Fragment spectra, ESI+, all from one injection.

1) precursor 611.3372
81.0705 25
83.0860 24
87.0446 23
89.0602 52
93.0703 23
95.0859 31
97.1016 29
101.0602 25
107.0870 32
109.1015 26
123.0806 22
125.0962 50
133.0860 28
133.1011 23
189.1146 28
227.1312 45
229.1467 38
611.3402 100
Small ions: 123.0806 C8H11O+, 109.1015 C8H13+, 101.0602 C5H9O2+, 97.1016 C7H13+, 95.0859 C7H11+, 93.0703 C7H9+, 89.0602 C4H9O2+, 87.0446 C4H7O2+, 83.0860 C6H11+, 81.0705 C6H9+. Ranked ion formulas (unconfirmed): C27H51N2O13+ 0.10. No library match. It comes off at 5.0 min.

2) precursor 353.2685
79.0548 27 C6H7+
81.0704 78 C6H9+
83.0860 67 C6H11+
93.0703 59 C7H9+
95.0859 80 C7H11+
107.0858 48 C8H11+
109.1014 45 C8H13+
111.0806 39 C7H11O+
121.1013 60 C9H13+
123.1169 22 C9H15+
131.0855 25 C10H11+
135.1167 45 C10H15+
149.1324 38 C11H17+
163.1479 35 C12H19+
173.1323 24 C13H17+
175.0964 56 C8H15O4+
243.2103 43 C18H27+
261.2209 100 C18H29O+ (C3H8O3 lost)
Tentatively the lipid MG 18:3 (C21H36O4, [M+H]+). It comes off at 5.1 min.

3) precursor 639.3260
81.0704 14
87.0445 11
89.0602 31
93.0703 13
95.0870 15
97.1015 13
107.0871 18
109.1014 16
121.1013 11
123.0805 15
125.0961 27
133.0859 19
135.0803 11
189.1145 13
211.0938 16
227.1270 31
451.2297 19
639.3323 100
Small ions: 123.0805 C8H11O+, 121.1013 C9H13+, 109.1014 C8H13+, 97.1015 C7H13+, 93.0703 C7H9+, 89.0602 C4H9O2+, 87.0445 C4H7O2+, 81.0704 C6H9+. No confident formula. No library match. It comes off at 5.0 min.

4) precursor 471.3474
81.0704 49 C6H9+
83.0861 34 C6H11+
89.0602 49
93.0703 43 C7H9+
95.0859 68 C7H11+
107.0858 73 C8H11+
109.1014 62 C8H13+
121.1013 47 C9H13+
125.0962 31
133.0859 29
135.0804 29 C9H11O+
135.1167 30 C10H15+
137.1324 49 C10H17+
155.1428 51 C10H19O+
435.3264 31 C30H43O2+ (2 H2O lost)
453.3368 100 C30H45O3+ (H2O lost)
454.3404 38
471.3490 82 C30H47O4+ precursor
Likely formula C30H46O4 ([M+H]+, ion C30H47O4+). It comes off at 5.1 min.
Chance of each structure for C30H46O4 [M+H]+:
  CC(C)C(=O)CCC(C)C1CCC2(C)C3=C(C(=O)CC12C)C1(C)CCC(O)C(C)(C)C1CC3=O: 0.11
  11-Keto-beta-boswellic acid, CC1CCC2(C)CCC3(C)C(=CC(=O)C4C5(C)CCC(O)C(C)(C(=O)O)C5CCC43C)C2C1C: 0.04
  not listed: 0.85

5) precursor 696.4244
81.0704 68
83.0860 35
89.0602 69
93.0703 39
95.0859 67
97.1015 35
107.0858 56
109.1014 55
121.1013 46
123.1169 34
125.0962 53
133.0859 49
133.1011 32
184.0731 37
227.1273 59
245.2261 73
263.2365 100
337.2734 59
Small ions: 123.1169 C9H15+, 121.1013 C9H13+, 109.1014 C8H13+, 107.0858 C8H11+, 97.1015 C7H13+, 95.0859 C7H11+, 93.0703 C7H9+, 89.0602 C4H9O2+, 83.0860 C6H11+, 81.0704 C6H9+. Ranked ion formulas (unconfirmed): C37H63NO9P+ 0.36. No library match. It comes off at 5.0 min.

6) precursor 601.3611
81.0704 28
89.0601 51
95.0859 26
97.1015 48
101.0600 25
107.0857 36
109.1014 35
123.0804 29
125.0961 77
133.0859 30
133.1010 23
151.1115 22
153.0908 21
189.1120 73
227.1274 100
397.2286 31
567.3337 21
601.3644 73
Small ions: 109.1014 C8H13+, 107.0857 C8H11+, 101.0600 C5H9O2+, 97.1015 C7H13+, 95.0859 C7H11+, 89.0601 C4H9O2+, 81.0704 C6H9+. No confident formula. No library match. It comes off at 5.0 min.

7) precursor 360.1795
81.0704 9 C6H9+
87.0445 9 C4H7O2+
95.0859 16 C7H11+
101.0600 30 C5H9O2+
105.0338 12 C7H5O+
106.0501 66
107.0858 10 C8H11+
109.1015 10 C8H13+
111.0443 35 C6H7O2+
115.0392 12 C5H7O3+
121.1015 10 C9H13+
129.0546 22 C6H9O3+
147.0651 11 C6H11O4+
149.0596 100 C9H9O2+
150.0630 20
177.1635 12 C13H21+
195.1741 11
213.1846 10
Best ion formula, uncertain: C20H26NO5+. This scan alone may not settle the call. It comes off at 5.1 min.

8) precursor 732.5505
81.0704 7 C6H9+
87.0446 9 C4H7O2+
89.0602 15 C4H9O2+
95.0860 6 C7H11+
97.1026 8
99.0809 7 C6H11O+
107.0858 7 C8H11+
109.1027 6
115.0755 15 C6H11O2+
117.0912 100 C6H13O2+
118.0959 6
125.0962 13
133.0860 10
175.1328 42 C9H19O3+
189.1122 10 C9H17O4+
227.1273 13 C12H19O4+
233.1744 15 C12H25O4+
447.3466 10
[M+NH4]+ of C36H74O13; best candidate, uncertain: PPG (12), CC(O)COC(C)COC(C)COC(C)COC(C)COC(C)COC(C)COC(C)COC(C)COC(C)COC(C)COC(C)CO. Likely class: Organooxygen compounds. It comes off at 5.0 min.
Chance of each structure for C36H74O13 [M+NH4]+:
  PPG (12), CC(O)COC(C)COC(C)COC(C)COC(C)COC(C)COC(C)COC(C)COC(C)COC(C)COC(C)COC(C)CO: 0.69
  OCCCOCCCOCCCOCCCOCCCOCCCOCCCOCCCOCCCOCCCOCCCOCCCO: 0.05
  not listed: 0.26

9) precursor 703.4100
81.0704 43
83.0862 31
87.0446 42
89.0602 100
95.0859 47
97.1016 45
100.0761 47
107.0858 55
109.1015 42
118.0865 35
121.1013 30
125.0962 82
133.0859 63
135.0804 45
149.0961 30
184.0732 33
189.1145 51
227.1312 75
Small ions: 121.1013 C9H13+, 118.0865 C5H12NO2+, 109.1015 C8H13+, 107.0858 C8H11+, 100.0761 C5H10NO+, 97.1016 C7H13+, 95.0859 C7H11+, 89.0602 C4H9O2+, 87.0446 C4H7O2+, 83.0862 C6H11+, 81.0704 C6H9+. No confident formula. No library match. It comes off at 5.0 min.

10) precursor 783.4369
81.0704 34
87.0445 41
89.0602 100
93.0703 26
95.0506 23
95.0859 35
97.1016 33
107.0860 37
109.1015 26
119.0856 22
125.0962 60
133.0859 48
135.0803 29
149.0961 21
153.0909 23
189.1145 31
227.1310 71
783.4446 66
Small ions: 119.0856 C9H11+, 109.1015 C8H13+, 107.0860 C8H11+, 97.1016 C7H13+, 95.0859 C7H11+, 93.0703 C7H9+, 89.0602 C4H9O2+, 87.0445 C4H7O2+, 81.0704 C6H9+. No confident formula. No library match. It comes off at 5.1 min.

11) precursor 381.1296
81.0704 3 C6H9+
83.0860 1 C6H11+
85.1016 2 C6H13+
89.0602 10 C4H9O2+
93.0703 2 C7H9+
95.0858 3 C7H11+
99.0445 2 C5H7O2+
107.0859 2 C8H11+
109.0650 2 C7H9O+
109.1014 3 C8H13+
119.0870 1
121.1013 2 C9H13+
125.0962 3
133.0859 6
135.0805 2 C9H11O+
239.1484 2
365.2900 3
381.1304 100 C20H22NaO6+ precursor
Best ion formula, uncertain: C20H22NaO6+. This scan alone may not settle the call. It comes off at 5.1 min.
Chance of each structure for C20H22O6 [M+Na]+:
  pinoresinol, COc1cc(C2OCC3C(c4ccc(O)c(OC)c4)OCC23)ccc1O: 0.18
  not listed: 0.82

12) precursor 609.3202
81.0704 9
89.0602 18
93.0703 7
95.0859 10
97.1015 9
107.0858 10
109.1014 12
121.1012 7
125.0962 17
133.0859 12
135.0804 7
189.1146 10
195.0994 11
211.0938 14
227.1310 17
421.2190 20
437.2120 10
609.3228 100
Small ions: 121.1012 C9H13+, 109.1014 C8H13+, 107.0858 C8H11+, 97.1015 C7H13+, 95.0859 C7H11+, 93.0703 C7H9+, 89.0602 C4H9O2+, 81.0704 C6H9+. No confident formula. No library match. It comes off at 5.1 min.

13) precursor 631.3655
81.0704 27 C6H9+
89.0602 59 C4H9O2+
93.0702 24 C7H9+
95.0859 26 C7H11+
97.1015 45 C7H13+
107.0858 34 C8H11+
109.1014 26 C8H13+
125.0961 78
133.0859 34
135.1167 25 C10H15+
153.0909 24 C9H13O2+
189.1120 67 C9H17O4+
199.1689 87 C12H23O2+
227.1273 100 C12H19O4+
255.1585 25 C14H23O4+
415.2332 25 C21H35O8+
425.2529 32 C23H37O7+
443.2636 25 C23H39O8+
Likely formula C32H54O12 ([M+H]+, ion C32H55O12+). This scan alone may not settle the call. It comes off at 5.1 min.

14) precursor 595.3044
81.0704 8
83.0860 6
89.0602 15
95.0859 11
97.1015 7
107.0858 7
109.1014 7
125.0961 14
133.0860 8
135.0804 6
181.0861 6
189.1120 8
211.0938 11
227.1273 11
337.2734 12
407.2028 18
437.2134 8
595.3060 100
Small ions: 109.1014 C8H13+, 107.0858 C8H11+, 97.1015 C7H13+, 95.0859 C7H11+, 89.0602 C4H9O2+, 83.0860 C6H11+, 81.0704 C6H9+. No confident formula. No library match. It comes off at 5.0 min.

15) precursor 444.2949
81.0704 11 C6H9+
83.0861 7 C6H11+
93.0702 6 C7H9+
95.0859 10 C7H11+
100.0760 100 C5H10NO+
101.0600 15 C5H9O2+
107.0858 9 C8H11+
109.1014 7 C8H13+
111.0443 18 C6H7O2+
114.0915 9 C6H12NO+
118.0864 29 C5H12NO2+
121.1013 9 C9H13+
125.0961 8
128.1071 10 C7H14NO+
129.0546 12 C6H9O3+
147.0669 7
199.1688 6 C12H23O2+
426.3254 13
Best ion formula, uncertain: C23H42NO7+. This ion alone may not settle the call. It comes off at 5.0 min.

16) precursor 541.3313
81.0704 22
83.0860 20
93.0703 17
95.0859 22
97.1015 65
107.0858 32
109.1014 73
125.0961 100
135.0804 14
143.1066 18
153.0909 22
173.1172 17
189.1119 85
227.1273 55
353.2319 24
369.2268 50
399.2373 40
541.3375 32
Small ions: 109.1014 C8H13+, 107.0858 C8H11+, 97.1015 C7H13+, 95.0859 C7H11+, 93.0703 C7H9+, 83.0860 C6H11+, 81.0704 C6H9+. Ranked ion formulas (unconfirmed): C28H49N2O6S+ 0.27. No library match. It comes off at 5.0 min.

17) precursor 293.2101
81.0704 11 C6H9+
89.0601 7
93.0703 9 C7H9+
95.0495 8 C6H7O+
95.0859 13 C7H11+
99.0807 8 C6H11O+
107.0857 9 C8H11+
109.0650 7 C7H9O+
109.1014 9 C8H13+
119.0856 7 C9H11+
121.1012 8 C9H13+
125.0961 7
133.1011 7
151.1136 14
248.2410 8
275.2049 8
277.2202 16
293.2106 100 C18H29O3+ precursor
Composition C18H29O3+; not identified further. Likely class: Fatty Acyls. It comes off at 5.1 min.

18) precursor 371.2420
81.0704 20 C6H9+
83.0860 68 C6H11+
93.0703 21 C7H9+
97.1016 81 C7H13+
100.0760 21
107.0858 26 C8H11+
109.1014 25 C8H13+
111.0807 36 C7H11O+
121.1014 17 C9H13+
125.0962 100
127.1118 51 C8H15O+
157.0858 22 C8H13O3+
175.0964 90 C8H15O4+
189.1120 83 C9H17O4+
203.1275 32 C10H19O4+
227.1274 23 C12H19O4+
268.2632 44
371.2419 89 C20H35O6+ precursor
Likely formula C20H34O6 ([M+H]+, ion C20H35O6+). It comes off at 5.1 min.

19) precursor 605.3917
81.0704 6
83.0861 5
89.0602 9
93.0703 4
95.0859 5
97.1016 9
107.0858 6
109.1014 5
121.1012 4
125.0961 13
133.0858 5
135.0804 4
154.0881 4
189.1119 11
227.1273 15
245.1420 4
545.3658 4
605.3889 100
Small ions: 121.1012 C9H13+, 109.1014 C8H13+, 107.0858 C8H11+, 97.1016 C7H13+, 95.0859 C7H11+, 93.0703 C7H9+, 89.0602 C4H9O2+, 83.0861 C6H11+, 81.0704 C6H9+. No confident formula. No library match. It comes off at 5.0 min.

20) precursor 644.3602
81.0705 18 C6H9+
83.0860 19 C6H11+
89.0602 30 C4H9O2+
93.0703 15 C7H9+
95.0859 19 C7H11+
97.1016 20 C7H13+
107.0858 22 C8H11+
109.1014 16 C8H13+
125.0962 43
133.0859 18
135.0804 14 C9H11O+
163.1116 24 C11H15O+
189.1120 30 C9H17O4+
213.1117 32 C11H17O4+
227.1274 100 C12H19O4+
383.2058 20
439.2310 21 C21H36NaO8+
609.3246 19
Best ion formula, uncertain: C30H55NNaO12+. This ion alone may not settle the call. It comes off at 5.0 min.

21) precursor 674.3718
83.0861 11 C6H11+
89.0602 16 C4H9O2+
97.1016 31 C7H13+
107.0858 18 C8H11+
125.0962 51
133.0875 10
133.1028 13
153.0909 12 C9H13O2+
189.1119 52 C9H17O4+
227.1275 100 C12H19O4+
228.1308 13
245.1420 11 C15H19NO2+•
397.2218 30 C21H33O7+
415.2323 21 C21H35O8+
451.2308 11
469.2425 35 C24H37O9+
470.2458 12
639.3345 12
Best ion formula, uncertain: C33H56NO13+. This ion alone may not settle the call. It comes off at 5.0 min.

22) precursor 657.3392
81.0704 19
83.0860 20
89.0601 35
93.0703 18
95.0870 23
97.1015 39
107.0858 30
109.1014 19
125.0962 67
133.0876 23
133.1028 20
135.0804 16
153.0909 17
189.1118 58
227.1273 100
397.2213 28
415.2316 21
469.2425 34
Small ions: 109.1014 C8H13+, 107.0858 C8H11+, 97.1015 C7H13+, 93.0703 C7H9+, 89.0601 C4H9O2+, 83.0860 C6H11+, 81.0704 C6H9+. No confident formula. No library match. It comes off at 5.0 min.

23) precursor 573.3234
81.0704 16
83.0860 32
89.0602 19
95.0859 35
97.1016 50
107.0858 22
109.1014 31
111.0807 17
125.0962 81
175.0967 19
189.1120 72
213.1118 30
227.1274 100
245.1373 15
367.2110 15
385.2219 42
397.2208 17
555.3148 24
Precursor loses H2O to 555.3148. Ranked ion formulas (unconfirmed): C27H50NaO11+ 0.54. Top candidate: [M+Na]+ of C27H50O11. If C27H50NaO11+: main product ions: 555.3148 C27H48NaO10+, 397.2208 C19H34NaO7+, 367.2110 C18H32NaO6+, 245.1373 C10H22NaO5+, 227.1274 C12H19O4+, 213.1118 C11H17O4+, 189.1120 C9H17O4+, 175.0967 C8H15O4+, 111.0807 C7H11O+, 109.1014 C8H13+, 107.0858 C8H11+, 97.1016 C7H13+, 95.0859 C7H11+, 89.0602 C4H9O2+, 83.0860 C6H11+, 81.0704 C6H9+. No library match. It comes off at 5.0 min.

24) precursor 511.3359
81.0704 8 C6H9+
83.0861 5 C6H11+
89.0611 7
93.0713 7
95.0860 10 C7H11+
97.1016 6 C7H13+
99.0455 6
107.0858 10 C8H11+
109.1014 12 C8H13+
121.1028 6
123.0806 6 C8H11O+
125.0963 12
127.1134 6
129.0912 6 C7H13O2+
133.0861 5
135.0805 6 C9H11O+
467.2605 13
511.3395 100 C30H48NaO5+ precursor
Best ion formula, uncertain: C30H48NaO5+. It comes off at 5.1 min.

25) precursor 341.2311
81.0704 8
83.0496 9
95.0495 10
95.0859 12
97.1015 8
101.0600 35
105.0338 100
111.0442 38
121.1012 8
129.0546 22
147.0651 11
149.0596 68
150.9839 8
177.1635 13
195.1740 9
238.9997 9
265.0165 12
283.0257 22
Small ions: 121.1012 C9H13+, 111.0442 C6H7O2+, 101.0600 C5H9O2+, 97.1015 C7H13+, 95.0859 C7H11+, 95.0495 C6H7O+, 83.0496 C5H7O+, 81.0704 C6H9+. No confident formula. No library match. It comes off at 5.0 min.

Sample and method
Listed for the study as a whole: Homo sapiens, environmental samples
Acquired on: Orbitrap (Q-Exactive)
Preparation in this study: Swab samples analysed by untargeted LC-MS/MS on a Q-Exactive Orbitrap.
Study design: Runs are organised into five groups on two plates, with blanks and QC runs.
Run details: material: swab
MassIVE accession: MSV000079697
